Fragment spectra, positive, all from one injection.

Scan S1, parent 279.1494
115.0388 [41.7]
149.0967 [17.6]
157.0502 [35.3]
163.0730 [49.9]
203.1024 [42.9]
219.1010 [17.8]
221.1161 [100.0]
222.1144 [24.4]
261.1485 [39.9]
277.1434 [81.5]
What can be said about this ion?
Formula: undetermined. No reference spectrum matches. RT 4.7 min.

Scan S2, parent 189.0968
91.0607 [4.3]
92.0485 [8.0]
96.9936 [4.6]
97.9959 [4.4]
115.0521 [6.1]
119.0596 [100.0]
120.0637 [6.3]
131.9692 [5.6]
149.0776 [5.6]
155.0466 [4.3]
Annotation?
Formula candidates: C6H13N4O3+ 0.09. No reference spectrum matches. RT 4.7 min.

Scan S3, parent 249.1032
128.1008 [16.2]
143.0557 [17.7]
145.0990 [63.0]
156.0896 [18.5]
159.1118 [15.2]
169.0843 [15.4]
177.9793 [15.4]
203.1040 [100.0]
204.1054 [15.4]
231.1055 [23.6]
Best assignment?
Formula: undetermined. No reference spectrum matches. RT 4.8 min.

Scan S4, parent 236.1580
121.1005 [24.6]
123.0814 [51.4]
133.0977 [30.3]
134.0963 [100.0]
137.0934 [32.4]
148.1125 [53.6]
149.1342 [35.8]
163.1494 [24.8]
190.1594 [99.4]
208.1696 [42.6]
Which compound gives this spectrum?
Low-mass fragments fit 163.1494 C12H19+. Formula: undetermined. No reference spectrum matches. RT 4.9 min.

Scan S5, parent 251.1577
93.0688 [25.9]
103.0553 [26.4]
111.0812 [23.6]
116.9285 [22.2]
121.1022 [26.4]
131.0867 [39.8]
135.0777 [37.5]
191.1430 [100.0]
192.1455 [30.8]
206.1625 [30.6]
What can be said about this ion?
Low-mass fragments fit 121.1022 C9H13+. Formula: undetermined. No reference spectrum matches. RT 5.1 min.

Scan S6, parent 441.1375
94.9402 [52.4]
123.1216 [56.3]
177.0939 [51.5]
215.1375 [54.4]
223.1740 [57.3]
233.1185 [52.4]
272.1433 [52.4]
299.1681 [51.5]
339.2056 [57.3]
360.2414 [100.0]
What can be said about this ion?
Tentative composition C24H22N2NaO5+. This ion alone may not settle the call. RT 5.4 min.

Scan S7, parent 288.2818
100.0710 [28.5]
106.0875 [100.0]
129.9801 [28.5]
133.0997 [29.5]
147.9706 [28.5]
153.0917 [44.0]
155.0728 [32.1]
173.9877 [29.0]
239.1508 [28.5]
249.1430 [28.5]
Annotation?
Formula: undetermined. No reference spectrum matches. RT 5.5 min.

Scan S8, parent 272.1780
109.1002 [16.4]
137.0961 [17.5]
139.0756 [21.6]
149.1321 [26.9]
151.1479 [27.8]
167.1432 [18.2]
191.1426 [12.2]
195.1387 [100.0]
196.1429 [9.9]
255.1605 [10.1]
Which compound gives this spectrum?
Formula candidates: C13H26N3OS+ 0.08. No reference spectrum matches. RT 5.6 min.

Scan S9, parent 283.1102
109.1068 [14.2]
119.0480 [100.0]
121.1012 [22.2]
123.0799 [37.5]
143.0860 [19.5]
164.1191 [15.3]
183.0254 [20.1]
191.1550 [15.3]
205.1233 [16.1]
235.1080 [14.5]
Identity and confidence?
Precursor loses CH4S to 235.1080. Low-mass fragments fit 143.0860 C11H11+. Formula candidates: C13H19N2O3S+ 0.20. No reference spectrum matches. RT 5.7 min.

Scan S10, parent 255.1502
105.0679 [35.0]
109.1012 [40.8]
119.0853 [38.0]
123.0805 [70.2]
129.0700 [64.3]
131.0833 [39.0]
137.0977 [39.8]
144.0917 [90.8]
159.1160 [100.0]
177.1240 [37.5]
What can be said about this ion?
Low-mass fragments fit 137.0977 C9H13O+. Formula candidates: C14H24O2P+ 0.42; C16H19N2O+ 0.12. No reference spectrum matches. RT 5.7 min.

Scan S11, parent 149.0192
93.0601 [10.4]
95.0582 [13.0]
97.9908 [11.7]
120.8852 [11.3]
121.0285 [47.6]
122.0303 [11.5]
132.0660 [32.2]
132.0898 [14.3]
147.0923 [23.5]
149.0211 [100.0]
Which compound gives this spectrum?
Tentative composition C6H6NaO3+. Possibly formed in the source. Some main peaks are unassigned, so the spectrum may be mixed. RT 5.8 min.

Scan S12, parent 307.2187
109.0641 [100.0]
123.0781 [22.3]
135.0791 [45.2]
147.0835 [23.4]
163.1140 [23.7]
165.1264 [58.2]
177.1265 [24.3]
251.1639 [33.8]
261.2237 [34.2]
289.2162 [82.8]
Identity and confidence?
Formula: undetermined. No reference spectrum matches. RT 5.8 min.

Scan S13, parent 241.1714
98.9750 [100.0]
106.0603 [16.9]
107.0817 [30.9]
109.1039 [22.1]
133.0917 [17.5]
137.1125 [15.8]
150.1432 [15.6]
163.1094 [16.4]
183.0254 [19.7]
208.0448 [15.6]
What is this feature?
Formula: undetermined. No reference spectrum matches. RT 6.1 min.

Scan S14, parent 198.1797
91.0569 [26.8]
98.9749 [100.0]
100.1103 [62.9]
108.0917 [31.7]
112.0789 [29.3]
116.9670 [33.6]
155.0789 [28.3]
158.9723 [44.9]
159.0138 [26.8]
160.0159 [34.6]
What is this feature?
Formula: undetermined. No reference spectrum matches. RT 6.2 min.

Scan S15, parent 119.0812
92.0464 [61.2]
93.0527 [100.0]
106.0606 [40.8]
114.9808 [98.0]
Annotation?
Tentative composition C4H11N2O2+. RT 6.2 min.

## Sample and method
MS platform: impact
This injection: extract: aerosol headspace collection; method: injection 10 uL; material: sea spray aerosol
Title: CAICE CARB C18 Aerosol Headspace Samples Maxis Impact LCMS Runs
